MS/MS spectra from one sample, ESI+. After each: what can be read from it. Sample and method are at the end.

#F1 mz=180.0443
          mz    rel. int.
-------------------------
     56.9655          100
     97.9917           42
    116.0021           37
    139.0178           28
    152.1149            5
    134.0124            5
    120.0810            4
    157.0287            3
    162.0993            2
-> Reads as calcium adduct ion (CaC6H10N3O+). Retention 8.4 min.

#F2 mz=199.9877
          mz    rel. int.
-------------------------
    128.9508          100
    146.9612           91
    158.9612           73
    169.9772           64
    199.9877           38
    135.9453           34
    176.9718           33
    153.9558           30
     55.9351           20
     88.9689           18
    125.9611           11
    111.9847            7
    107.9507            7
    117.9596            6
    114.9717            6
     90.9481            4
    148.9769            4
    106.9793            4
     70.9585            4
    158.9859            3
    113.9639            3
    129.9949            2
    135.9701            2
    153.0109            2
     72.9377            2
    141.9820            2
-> Reads as inorganic or metal-containing ion. Retention 8.3 min.

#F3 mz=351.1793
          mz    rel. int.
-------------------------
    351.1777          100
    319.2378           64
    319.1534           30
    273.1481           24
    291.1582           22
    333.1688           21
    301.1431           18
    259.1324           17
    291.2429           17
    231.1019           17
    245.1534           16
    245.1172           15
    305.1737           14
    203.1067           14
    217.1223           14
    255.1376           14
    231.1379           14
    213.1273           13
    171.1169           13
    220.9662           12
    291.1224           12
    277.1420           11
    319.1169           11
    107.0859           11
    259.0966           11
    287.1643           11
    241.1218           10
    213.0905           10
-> Mass differences fit H2O to 333.1688, CH4O to 319.1534, CH2O2 to 305.1737, C2H4O2 to 291.1582. Low-mass fragments fit 171.1169 C13H15+, 107.0859 C8H11+. Retention 8.5 min.

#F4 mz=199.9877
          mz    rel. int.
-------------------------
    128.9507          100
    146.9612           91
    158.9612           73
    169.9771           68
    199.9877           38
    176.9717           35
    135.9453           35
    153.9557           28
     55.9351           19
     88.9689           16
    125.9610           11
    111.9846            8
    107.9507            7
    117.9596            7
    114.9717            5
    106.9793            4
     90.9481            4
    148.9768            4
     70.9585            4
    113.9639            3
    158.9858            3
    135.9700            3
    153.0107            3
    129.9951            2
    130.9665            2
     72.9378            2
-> Reads as inorganic or metal-containing ion. Retention 8.4 min.

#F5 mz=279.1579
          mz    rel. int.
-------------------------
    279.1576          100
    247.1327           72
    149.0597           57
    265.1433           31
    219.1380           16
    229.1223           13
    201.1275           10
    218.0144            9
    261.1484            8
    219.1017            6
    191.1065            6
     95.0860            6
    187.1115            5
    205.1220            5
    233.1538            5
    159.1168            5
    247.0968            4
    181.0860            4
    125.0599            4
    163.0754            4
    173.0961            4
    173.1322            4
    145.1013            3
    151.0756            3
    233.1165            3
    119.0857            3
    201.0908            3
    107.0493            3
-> Tentative formulas, best first: C10H24N4O3P+, score 0.68. Top candidate: [M+H]+ of C10H23N4O3P. Mass differences fit H2O to 261.1484, CH4O to 247.1327, C2H4O2 to 219.1380. Low-mass fragments fit 125.0599 C7H9O2+, 95.0860 C7H11+. Retention 8.3 min.

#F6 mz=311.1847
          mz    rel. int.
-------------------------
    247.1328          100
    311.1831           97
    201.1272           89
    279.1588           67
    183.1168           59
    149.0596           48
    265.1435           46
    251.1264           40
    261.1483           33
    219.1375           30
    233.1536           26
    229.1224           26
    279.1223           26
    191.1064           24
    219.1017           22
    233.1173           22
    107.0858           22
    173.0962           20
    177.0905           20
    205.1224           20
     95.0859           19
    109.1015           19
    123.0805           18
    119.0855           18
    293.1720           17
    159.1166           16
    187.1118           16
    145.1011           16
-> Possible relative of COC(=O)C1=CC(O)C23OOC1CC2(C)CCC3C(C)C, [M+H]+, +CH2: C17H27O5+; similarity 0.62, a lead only. Tentative formulas, best first: C17H27O5+, score 0.88. Mass differences fit CH4O to 279.1588, C2H6O to 265.1435. Low-mass fragments fit 159.1166 C12H15+, 145.1011 C11H13+, 123.0805 C8H11O+, 119.0855 C9H11+, 109.1015 C8H13+, 107.0858 C8H11+, 95.0859 C7H11+. Retention 8.3 min.

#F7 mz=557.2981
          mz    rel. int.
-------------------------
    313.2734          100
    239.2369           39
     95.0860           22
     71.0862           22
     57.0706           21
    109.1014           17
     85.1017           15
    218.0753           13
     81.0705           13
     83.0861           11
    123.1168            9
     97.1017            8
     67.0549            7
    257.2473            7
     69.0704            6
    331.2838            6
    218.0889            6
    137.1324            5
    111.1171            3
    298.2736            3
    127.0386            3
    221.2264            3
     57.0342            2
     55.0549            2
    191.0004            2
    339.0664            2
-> Probably SQMG 16:0, C25H48O11S, as [M+H]+. Retention 8.5 min.

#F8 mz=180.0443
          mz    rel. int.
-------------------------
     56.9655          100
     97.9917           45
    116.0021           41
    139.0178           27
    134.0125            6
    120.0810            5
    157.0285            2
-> Reads as calcium adduct ion (CaC6H10N3O+). Retention 8.3 min.

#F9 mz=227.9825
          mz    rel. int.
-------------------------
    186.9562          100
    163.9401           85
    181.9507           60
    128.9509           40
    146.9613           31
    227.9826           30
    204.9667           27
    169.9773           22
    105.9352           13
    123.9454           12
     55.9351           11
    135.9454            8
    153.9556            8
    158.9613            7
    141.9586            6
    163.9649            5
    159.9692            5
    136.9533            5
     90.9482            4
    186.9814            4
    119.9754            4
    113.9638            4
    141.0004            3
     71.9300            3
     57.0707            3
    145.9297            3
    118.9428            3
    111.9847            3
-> Reads as inorganic or metal-containing ion. Retention 8.4 min.

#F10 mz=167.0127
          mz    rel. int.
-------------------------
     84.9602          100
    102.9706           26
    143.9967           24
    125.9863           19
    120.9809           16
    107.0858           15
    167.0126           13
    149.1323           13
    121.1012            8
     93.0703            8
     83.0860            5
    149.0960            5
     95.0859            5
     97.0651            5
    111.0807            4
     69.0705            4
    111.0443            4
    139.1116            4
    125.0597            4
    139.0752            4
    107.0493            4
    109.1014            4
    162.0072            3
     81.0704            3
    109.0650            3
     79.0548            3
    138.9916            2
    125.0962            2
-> Reads as inorganic or metal-containing ion. Retention 8.6 min.

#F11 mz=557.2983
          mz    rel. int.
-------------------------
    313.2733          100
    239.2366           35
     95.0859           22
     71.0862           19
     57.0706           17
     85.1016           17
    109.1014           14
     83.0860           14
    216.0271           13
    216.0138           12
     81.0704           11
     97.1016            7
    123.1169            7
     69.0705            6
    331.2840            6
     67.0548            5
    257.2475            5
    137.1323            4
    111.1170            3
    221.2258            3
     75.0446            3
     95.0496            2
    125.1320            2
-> The ion is C25H49O11S+. Class: Glycerolipids. Retention 8.6 min.

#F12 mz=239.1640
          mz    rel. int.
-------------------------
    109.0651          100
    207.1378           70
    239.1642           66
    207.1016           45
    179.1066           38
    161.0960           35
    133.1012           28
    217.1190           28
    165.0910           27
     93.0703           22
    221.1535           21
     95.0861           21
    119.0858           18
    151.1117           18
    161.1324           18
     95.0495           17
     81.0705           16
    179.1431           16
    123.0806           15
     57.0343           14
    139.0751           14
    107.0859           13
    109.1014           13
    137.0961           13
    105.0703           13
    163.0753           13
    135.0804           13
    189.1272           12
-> Likely formula C14H22O3 ([M+H]+, ion C14H23O3+). Retention 8.2 min.

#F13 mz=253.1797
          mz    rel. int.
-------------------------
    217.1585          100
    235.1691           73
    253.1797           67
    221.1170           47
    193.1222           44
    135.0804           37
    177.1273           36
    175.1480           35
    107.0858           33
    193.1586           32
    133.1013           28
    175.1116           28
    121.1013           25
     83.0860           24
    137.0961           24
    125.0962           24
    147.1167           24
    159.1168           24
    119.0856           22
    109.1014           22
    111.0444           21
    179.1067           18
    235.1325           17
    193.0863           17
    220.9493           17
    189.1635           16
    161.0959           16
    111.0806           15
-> Likely formula C15H24O3 ([M+H]+, ion C15H25O3+). Retention 8.4 min.
Structure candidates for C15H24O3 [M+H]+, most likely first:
  6% tricinonoic acid, C=C(C=CC(CCC(C)=O)C(C)C)CCC(=O)O
  5% 7-methylidene-10-oxo-4-propan-2-ylundec-5-enoic acid, C=C(C=CC(CCC(=O)O)C(C)C)CCC(C)=O
  89% something else

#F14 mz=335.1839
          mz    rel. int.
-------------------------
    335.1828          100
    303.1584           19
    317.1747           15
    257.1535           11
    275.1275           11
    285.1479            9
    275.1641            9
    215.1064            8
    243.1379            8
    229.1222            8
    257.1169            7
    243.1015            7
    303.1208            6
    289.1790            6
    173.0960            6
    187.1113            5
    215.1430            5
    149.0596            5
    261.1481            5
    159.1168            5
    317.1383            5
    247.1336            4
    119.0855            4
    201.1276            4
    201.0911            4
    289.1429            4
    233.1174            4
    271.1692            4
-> Tentative formulas, best first: C18H24N4NaO+, score 0.19. Mass differences fit H2O to 317.1747, CH4O to 303.1584, CH2O2 to 289.1790, C2H4O2 to 275.1641. Low-mass fragments fit 173.0960 C12H13O+, 159.1168 C12H15+, 119.0855 C9H11+. Retention 8.4 min.

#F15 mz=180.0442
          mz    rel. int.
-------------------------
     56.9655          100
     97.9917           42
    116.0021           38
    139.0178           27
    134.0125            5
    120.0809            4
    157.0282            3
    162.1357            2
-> Reads as calcium adduct ion (CaC6H10N3O+). Retention 8.6 min.

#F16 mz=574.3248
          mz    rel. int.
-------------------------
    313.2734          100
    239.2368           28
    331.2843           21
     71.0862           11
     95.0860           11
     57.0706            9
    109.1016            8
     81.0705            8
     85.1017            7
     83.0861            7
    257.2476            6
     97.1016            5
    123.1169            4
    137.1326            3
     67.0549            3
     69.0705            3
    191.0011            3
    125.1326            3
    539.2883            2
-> A weak lead: SQMG 16:0, C25H48O11S, [M+NH4]+. Retention 8.5 min.

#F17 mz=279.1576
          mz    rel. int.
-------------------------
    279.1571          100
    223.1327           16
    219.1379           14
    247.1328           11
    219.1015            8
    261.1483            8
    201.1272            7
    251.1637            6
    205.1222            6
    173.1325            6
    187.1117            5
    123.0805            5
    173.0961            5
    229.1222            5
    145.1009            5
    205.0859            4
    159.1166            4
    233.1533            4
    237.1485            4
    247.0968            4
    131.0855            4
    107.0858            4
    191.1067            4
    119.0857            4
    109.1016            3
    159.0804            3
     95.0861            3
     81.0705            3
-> Tentative formulas, best first: C10H24N4O3P+, score 0.72. Top candidate: [M+H]+ of C10H23N4O3P. Mass differences fit H2O to 261.1483, CO to 251.1637, CH4O to 247.1328, C2H4O2 to 219.1379. Low-mass fragments fit 131.0855 C10H11+, 123.0805 C8H11O+, 119.0857 C9H11+, 109.1016 C8H13+, 107.0858 C8H11+. Retention 8.5 min.

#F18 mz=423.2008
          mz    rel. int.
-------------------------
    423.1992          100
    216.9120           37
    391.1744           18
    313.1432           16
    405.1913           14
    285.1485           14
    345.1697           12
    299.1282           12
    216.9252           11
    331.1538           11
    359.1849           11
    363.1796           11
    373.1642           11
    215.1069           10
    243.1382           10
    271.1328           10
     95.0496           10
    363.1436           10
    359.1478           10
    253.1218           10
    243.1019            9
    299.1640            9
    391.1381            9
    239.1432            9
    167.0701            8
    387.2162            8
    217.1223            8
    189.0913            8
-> Mass differences fit H2O to 405.1913, C2H4O2 to 363.1796, CH2O2 + H2O to 359.1849, C6H12O6 to 243.1382. Low-mass fragments fit 95.0496 C6H7O+. Retention 8.5 min.

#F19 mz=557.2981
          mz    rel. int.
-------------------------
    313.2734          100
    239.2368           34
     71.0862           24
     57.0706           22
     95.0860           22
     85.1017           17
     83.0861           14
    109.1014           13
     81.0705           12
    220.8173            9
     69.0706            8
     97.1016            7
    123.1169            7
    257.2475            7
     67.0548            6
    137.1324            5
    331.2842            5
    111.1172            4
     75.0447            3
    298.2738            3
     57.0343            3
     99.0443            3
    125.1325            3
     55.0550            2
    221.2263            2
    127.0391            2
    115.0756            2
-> Probably SQMG 16:0, C25H48O11S, as [M+H]+. Retention 8.4 min.

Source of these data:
Source given for the study: environmental samples
Preparation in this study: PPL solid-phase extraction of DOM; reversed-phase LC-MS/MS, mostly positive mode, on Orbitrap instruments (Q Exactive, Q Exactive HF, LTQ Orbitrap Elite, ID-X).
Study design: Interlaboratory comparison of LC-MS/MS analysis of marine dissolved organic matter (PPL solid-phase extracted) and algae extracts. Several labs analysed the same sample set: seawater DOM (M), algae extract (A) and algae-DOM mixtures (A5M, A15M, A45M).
Material: algae extract 15% in marine DOM
Method: laboratory 8
Extract: PPL solid-phase extraction
Data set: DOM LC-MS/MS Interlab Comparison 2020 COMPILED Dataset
